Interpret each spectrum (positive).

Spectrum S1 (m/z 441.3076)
large, over 25%: 215.141 [C10H19N2O3+]	441.307 [C22H41N4O5+ precursor]. small, up to 25%: 86.096 [C5H12N+]	116.073 [C5H10NO2+]	119.088	180.104	199.184 [C11H23N2O+]	216.138 [C14H18NO+]	229.156 [C11H21N2O3+]	369.241 [C19H33N2O5+ (loss of C3H8N2)]	423.269	439.179	439.233	439.260.
ID: C22H41N4O5+; most likely C22H40N4O5 as [M+H]+. No structure assigned. Likely class: Polypeptides. This scan alone may not settle the call. Eluted at 4.0 min.
Candidates for C22H40N4O5 [M+H]+, with the chance of each: CCC(C)C(NC(=O)C(N)CC(C)C)C(=O)N1CCCC1C(=O)NC(C(=O)O)C(C)C (in silico): 4%; CC(C)CC(N)C(=O)NC(CC(C)C)C(=O)N1CCCC1C(=O)NC(C(=O)O)C(C)C (in silico): 4%; CCC(C)C(N)C(=O)NC(C(=O)N1CCCC1C(=O)NC(C(=O)O)C(C)C)C(C)CC (in silico): 3%; not listed: 89%

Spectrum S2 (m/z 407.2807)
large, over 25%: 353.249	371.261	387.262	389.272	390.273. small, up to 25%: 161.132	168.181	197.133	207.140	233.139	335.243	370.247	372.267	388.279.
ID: The ion is C24H39O5+. Eluted at 4.0 min.

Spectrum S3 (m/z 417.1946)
large, over 25%: 180.100	301.215	319.229 [C20H31O3+ (loss of H2O4S)]	335.223 [C20H31O4+ (loss of H2O3S)]	399.189 [C20H31O6S+ (loss of H2O)]. small, up to 25%: 139.106	145.066 [C10H9O+]	177.099	195.106 [C8H19O3S+]	206.123	305.186	317.201 [C16H29O6+ (loss of C4H4OS)]	410.109	415.186.
ID: Ion formula probably C20H33O7S+. This scan alone may not settle the call. Eluted at 4.0 min.

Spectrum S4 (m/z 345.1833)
large, over 25%: 117.035 [C8H5O+]	202.125 [C13H16NO+]	230.119 [C14H16NO2+]	231.121. small, up to 25%: 165.095	203.127	208.819	213.158	214.091	216.195	228.109	301.180	326.155	343.307.
ID: C19H25N2O4+; most likely C19H24N2O4 as [M+H]+. No structure assigned. This scan alone may not settle the call. Eluted at 4.0 min.

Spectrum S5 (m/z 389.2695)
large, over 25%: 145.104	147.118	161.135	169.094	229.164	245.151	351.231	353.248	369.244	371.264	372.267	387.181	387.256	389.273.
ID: Ion formula probably C24H37O4+. Eluted at 4.0 min.

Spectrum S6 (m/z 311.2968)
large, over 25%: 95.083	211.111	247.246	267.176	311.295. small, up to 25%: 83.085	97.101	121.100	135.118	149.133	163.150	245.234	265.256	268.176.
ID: Ion formula probably C20H39O2+. Eluted at 4.1 min.

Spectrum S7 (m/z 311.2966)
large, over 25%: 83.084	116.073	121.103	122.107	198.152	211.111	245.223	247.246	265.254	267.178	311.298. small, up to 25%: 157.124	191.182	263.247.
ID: C20H39O2+; most likely C20H38O2 as [M+H]+. No structure assigned. Much of the strong signal is not assigned to this ion. Eluted at 4.1 min.

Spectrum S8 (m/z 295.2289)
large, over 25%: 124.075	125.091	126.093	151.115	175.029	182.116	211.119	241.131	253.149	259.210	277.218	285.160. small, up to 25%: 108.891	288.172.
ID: Ion formula probably C18H31O3+. Much of the strong signal is not assigned to this ion. Eluted at 4.2 min.

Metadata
Source: Mus musculus
Acquired on: maXis
Strain: C57Bl/6
Method: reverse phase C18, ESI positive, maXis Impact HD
Treatment: high-fat diet
Health: obese, CD8KO
Material: feces
Time: 11 months
Genotype: Cd8a knockout
Extract: ethanol-water (9:1)
Antibiotics: none
Title: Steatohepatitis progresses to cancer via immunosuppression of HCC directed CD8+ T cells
